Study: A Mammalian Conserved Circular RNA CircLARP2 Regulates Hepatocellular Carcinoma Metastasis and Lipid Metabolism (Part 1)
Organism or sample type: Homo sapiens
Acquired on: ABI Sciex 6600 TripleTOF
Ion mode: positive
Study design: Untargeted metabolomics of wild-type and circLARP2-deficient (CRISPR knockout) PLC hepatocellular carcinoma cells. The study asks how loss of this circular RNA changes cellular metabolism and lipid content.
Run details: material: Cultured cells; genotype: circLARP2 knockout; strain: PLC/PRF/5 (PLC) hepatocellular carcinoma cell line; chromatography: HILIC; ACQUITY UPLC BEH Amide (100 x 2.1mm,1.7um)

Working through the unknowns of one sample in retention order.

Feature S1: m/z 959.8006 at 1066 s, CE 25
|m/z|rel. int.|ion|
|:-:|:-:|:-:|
|81.0701|8|C6H9+|
|83.0855|5|C6H11+|
|95.0856|11|C7H11+|
|97.1012|6|C7H13+|
|109.1011|8|C8H13+|
|121.1009|5|C9H13+|
|264.2677|6||
|599.5038|5|C39H67O4+|
|601.5149|7||
|625.5154|7|C39H70NaO4+|
|627.5309|14|C39H72NaO4+|
|631.5640|14|C39H76NaO4+|
|649.5142|24||
|651.5317|8|C41H72NaO4+|
|653.5487|29|C41H74NaO4+|
|655.5630|16|C41H76NaO4+|
|675.5310|30|C43H72NaO4+|
|677.5475|39|C43H74NaO4+|
|681.5801|7||
|703.5635|17|C45H76NaO4+|
|959.8016|1000|C61H108NaO6+ (precursor)|
Annotation: Tentative composition C61H108NaO6+.

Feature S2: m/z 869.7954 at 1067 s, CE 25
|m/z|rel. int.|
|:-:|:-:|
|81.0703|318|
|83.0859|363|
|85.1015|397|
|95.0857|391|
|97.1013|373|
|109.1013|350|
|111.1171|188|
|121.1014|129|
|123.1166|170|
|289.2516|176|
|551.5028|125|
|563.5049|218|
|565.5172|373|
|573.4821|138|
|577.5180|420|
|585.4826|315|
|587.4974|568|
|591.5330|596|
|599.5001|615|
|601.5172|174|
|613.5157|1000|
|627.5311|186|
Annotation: Fragments with one fitting formula: 123.1166 C9H15+, 121.1014 C9H13+, 111.1171 C8H15+, 109.1013 C8H13+, 97.1013 C7H13+, 95.0857 C7H11+, 85.1015 C6H13+, 83.0859 C6H11+, 81.0703 C6H9+. The spectrum may be mixed.

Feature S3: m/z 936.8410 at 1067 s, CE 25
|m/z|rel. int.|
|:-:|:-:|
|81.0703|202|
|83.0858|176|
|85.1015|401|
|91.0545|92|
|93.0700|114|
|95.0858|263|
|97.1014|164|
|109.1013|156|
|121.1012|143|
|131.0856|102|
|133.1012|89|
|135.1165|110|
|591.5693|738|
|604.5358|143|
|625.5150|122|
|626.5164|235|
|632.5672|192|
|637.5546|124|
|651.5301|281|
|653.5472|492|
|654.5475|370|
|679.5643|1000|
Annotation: Fragments with one fitting formula: 135.1165 C10H15+, 133.1012 C10H13+, 131.0856 C10H11+, 121.1012 C9H13+, 109.1013 C8H13+, 97.1014 C7H13+, 95.0858 C7H11+, 93.0700 C7H9+, 91.0545 C7H7+, 85.1015 C6H13+, 83.0858 C6H11+, 81.0703 C6H9+.
